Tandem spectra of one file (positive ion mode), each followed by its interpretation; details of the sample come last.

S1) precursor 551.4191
strong (>30%): 551.4197 [C28H60N2O6P+ (precursor)]
medium (5-30%): 104.1076 [C5H14NO+] 184.0738 371.3020 371.8020 443.3496 523.4244 [C27H60N2O5P+] 524.4265
weak (<5%): 57.0708 [C4H9+] 59.0612 [C2H7N2+] 71.0864 [C5H11+] 81.0707 [C6H9+] 85.1019 [C6H13+] 86.0972 [C5H12N+] 95.0862 [C7H11+] 133.0738 282.2224 341.2370 370.8027 372.3042 397.3450 [C23H45N2O3+] 399.2967 400.2988 401.2961 496.4025 505.4133 [C27H58N2O4P+] 511.2513 533.4067
Result: Best ion formula, uncertain: C28H60N2O6P+. tR 6.6 min.
Structure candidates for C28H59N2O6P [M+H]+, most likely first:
CCCCCCCCCCCCCCCCCC(=O)NCC(COP(=O)([O-])OCC[N+](C)(C)C)OCC (0.17)
something else (0.83)

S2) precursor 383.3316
strong (>30%): 103.0758 383.3323 [C27H43O+ (precursor)]
medium (5-30%): 57.0707 [C4H9+] 59.0500 [C3H7O+] 59.0613 67.0552 [C5H7+] 69.0706 [C5H9+] 81.0708 [C6H9+] 83.0862 [C6H11+] 87.0446 95.0863 [C7H11+] 97.1016 [C7H13+] 109.1018 [C8H13+] 119.0862 [C9H11+] 121.1014 [C9H13+] 157.1011 [C12H13+] 159.1176 [C12H15+] 338.3423 365.3203 [C27H41+]
weak (<5%): 71.0864 [C5H11+] 107.0861 [C8H11+] 135.1174 [C10H15+] 145.1014 [C11H13+] 183.1172 [C14H15+] 197.1338 [C15H17+] 211.1488 [C16H19+] 229.1590 [C16H21O+] 366.3217
Result: Best ion formula, uncertain: C27H43O+. Likely class: Steroids and steroid derivatives. tR 6.6 min.
Structure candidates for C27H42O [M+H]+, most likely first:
CC(C)CCCC(C)C1CCC2C3=CC=C4CC(O)C=CC4(C)C3CCC21C (0.29)
3,5-cholestadien-7-one, CC(C)CCCC(C)C1CCC2C3C(=O)C=C4C=CCCC4(C)C3CCC12C (0.05)
something else (0.66)

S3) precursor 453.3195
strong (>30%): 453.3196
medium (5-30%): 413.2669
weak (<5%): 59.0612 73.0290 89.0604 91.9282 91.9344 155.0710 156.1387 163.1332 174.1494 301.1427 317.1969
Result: Best ion formula, uncertain: C24H46NaO6+. This scan alone may not settle the call. tR 6.6 min.

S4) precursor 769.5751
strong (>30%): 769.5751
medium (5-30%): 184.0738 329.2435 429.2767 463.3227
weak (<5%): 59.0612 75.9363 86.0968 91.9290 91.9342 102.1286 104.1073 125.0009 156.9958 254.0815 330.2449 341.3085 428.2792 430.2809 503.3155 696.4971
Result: Low-mass fragments fit 104.1073 C5H14NO+, 102.1286 C6H16N+, 59.0612 C2H7N2+. tR 6.6 min.

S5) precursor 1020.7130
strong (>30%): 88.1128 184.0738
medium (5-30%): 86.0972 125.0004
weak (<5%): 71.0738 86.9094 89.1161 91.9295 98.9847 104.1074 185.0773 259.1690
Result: Low-mass fragments fit 88.1128 C5H14N+, 86.0972 C5H12N+. tR 6.5 min.

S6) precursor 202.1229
strong (>30%): 174.0916 [C11H12NO+] 202.1230 [C13H16NO+ (precursor)]
weak (<5%): 72.0816 102.0919 145.0888 173.0840 175.0951
Result: Tentatively 6-ethoxy-2,4-dimethylquinoline, CCOc1ccc2nc(C)cc(C)c2c1 (C13H15NO, [M+H]+). tR 6.5 min.
Structure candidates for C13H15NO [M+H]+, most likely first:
6-ethoxy-2,4-dimethylquinoline, CCOc1ccc2nc(C)cc(C)c2c1 (0.66)
something else (0.34)

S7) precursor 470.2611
strong (>30%): 376.3190 [C22H43NNaO2+] 390.3350 [C23H45NNaO2+]
medium (5-30%): 57.0708 [C4H9+] 59.0613 71.0864 [C5H11+] 88.1129 [C5H14N+] 91.9289 377.3214 391.3378 470.2608 [C23H46BrNNaO2+ (precursor)]
weak (<5%): 67.0548 69.0705 85.1020 [C6H13+] 89.0597 91.9341 95.0863 100.9710 101.0605 111.0443 129.0550 141.8944 147.0655 152.0665 199.0634 309.1692 390.2828 399.2534 449.0485
Result: Best ion formula, uncertain: C23H46BrNNaO2+. tR 6.5 min.
Structure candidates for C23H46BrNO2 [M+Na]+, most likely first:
23-bromo-N-hydroxytricosanamide, O=C(CCCCCCCCCCCCCCCCCCCCCCBr)NO (0.07)
N-bromo-N-hydroxytricosanamide, CCCCCCCCCCCCCCCCCCCCCCC(=O)N(O)Br (0.03)
something else (0.90)

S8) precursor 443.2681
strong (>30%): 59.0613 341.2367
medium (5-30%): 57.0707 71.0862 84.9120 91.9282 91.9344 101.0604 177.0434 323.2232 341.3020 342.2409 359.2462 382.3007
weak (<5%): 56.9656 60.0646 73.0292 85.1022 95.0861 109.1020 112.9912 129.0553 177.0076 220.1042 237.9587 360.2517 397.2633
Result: Low-mass fragments fit 71.0862 C5H11+, 59.0613 C2H7N2+, 57.0707 C4H9+. tR 6.6 min.

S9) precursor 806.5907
strong (>30%): 184.0738
medium (5-30%): 86.0972 [C5H12N+] 125.0003 [C2H6O4P+]
weak (<5%): 59.0613 60.0817 91.9293 104.1077 185.0773 756.5566 [C42H79NO8P+] 757.5498 774.5559 788.5765 789.5851
Result: A weak lead: PC 35:1;O2, C43H84NO10P, [M+H]+. tR 6.5 min.

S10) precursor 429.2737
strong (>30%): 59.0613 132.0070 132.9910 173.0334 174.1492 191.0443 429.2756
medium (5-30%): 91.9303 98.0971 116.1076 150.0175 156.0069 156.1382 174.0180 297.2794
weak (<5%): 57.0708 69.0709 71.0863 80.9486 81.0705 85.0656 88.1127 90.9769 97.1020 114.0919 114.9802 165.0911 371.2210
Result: Low-mass fragments fit 98.0971 C6H12N+, 59.0613 C2H7N2+. tR 6.5 min.

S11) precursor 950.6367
strong (>30%): 259.1696 [C17H23O2+]
medium (5-30%): 203.1071 [C13H15O2+] 260.1730
weak (<5%): 91.9296 161.0962 163.1118 184.0739 188.0836 204.1103 217.1591 219.1747 267.1230
Result: Best ion formula, uncertain: C56H88NO11+. tR 6.6 min.

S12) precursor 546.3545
strong (>30%): 59.0613 104.1077 [C5H14NO+] 487.2800 [C23H45NaO7P+] 546.3535 [C26H54NNaO7P+ (precursor)]
medium (5-30%): 57.0706 [C4H9+] 71.0864 [C5H11+] 86.0972 [C5H12N+] 91.9280 91.9343 146.9823 [C2H5NaO4P+] 184.0734 305.1144 [C11H23NaO6P+] 341.3047 [C21H41O3+] 488.2839
weak (<5%): 60.0816 67.0548 83.0499 85.1020 88.1129 95.0862 105.1106 201.9409 371.2812 399.3091 431.2330 435.7484
Result: A weak lead: LPC 18:0, C26H54NO7P, [M+Na]+. tR 6.6 min.

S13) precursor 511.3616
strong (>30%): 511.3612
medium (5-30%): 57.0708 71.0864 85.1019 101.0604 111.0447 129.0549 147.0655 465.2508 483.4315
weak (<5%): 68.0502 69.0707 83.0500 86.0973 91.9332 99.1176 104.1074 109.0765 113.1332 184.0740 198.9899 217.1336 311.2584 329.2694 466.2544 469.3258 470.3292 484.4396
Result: Low-mass fragments fit 113.1332 C8H17+, 109.0765 C6H9N2+, 104.1074 C5H14NO+, 99.1176 C7H15+, 86.0973 C5H12N+, 85.1019 C6H13+, 71.0864 C5H11+, 69.0707 C5H9+, 68.0502 C4H6N+, 57.0708 C4H9+. Possible markers: 104.1074 (choline). tR 6.6 min.

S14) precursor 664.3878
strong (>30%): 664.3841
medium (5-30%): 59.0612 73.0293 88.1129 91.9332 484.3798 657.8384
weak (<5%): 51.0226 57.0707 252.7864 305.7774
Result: Low-mass fragments fit 88.1129 C5H14N+, 73.0293 C3H5O2+, 59.0612 C2H7N2+, 57.0707 C4H9+. tR 6.4 min.

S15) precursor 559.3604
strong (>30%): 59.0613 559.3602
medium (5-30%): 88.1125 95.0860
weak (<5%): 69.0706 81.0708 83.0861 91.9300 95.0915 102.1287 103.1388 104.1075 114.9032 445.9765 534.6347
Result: Low-mass fragments fit 95.0860 C7H11+, 88.1125 C5H14N+, 69.0706 C5H9+, 59.0613 C2H7N2+. tR 6.5 min.

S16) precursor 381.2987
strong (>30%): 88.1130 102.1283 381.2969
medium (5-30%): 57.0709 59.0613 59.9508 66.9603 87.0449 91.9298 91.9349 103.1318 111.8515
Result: Best ion formula, uncertain: C21H42NaO4+. This scan alone may not settle the call. Much of the strong signal is not assigned to this ion. tR 6.4 min.

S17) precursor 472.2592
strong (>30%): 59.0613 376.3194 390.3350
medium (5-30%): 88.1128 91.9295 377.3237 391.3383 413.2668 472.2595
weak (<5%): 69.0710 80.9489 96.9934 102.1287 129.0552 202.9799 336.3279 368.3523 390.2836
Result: Low-mass fragments fit 88.1128 C5H14N+, 59.0613 C2H7N2+. tR 6.5 min.

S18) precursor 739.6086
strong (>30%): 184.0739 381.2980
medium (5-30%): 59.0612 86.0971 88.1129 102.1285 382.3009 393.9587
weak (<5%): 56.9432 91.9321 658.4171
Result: Low-mass fragments fit 102.1285 C6H16N+, 88.1129 C5H14N+, 86.0971 C5H12N+, 59.0612 C2H7N2+. tR 6.4 min.

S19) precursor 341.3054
strong (>30%): 57.0708 [C4H9+] 71.0864 [C5H11+] 341.3057 [C21H41O3+ (precursor)]
medium (5-30%): 57.0344 [C3H5O+] 67.0550 [C5H7+] 69.0707 [C5H9+] 81.0707 [C6H9+] 83.0863 [C6H11+] 85.1019 [C6H13+] 91.9302 95.0862 [C7H11+] 97.1018 [C7H13+] 109.1018 [C8H13+] 111.1175 [C8H15+] 283.2659 [C18H35O2+] 299.2585 [C18H35O3+] 301.1413
weak (<5%): 55.0551 [C4H7+] 59.0613 89.0606 103.0760 [C5H11O2+] 123.1176 [C9H15+] 279.8637 285.2802 [C18H37O2+]
Result: Likely the lipid MG 18:0 (C21H42O4, [M+H-H2O]+). tR 6.6 min.

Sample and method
Organism: Homo sapiens
Instrument: Q-Exactive
Study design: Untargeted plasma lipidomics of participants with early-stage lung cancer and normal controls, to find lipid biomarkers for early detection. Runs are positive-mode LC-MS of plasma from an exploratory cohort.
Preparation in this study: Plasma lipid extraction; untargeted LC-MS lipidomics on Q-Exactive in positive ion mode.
Method: positive mode LC-MS, Q-Exactive
Clinical group: normal control
Material: plasma
Dataset: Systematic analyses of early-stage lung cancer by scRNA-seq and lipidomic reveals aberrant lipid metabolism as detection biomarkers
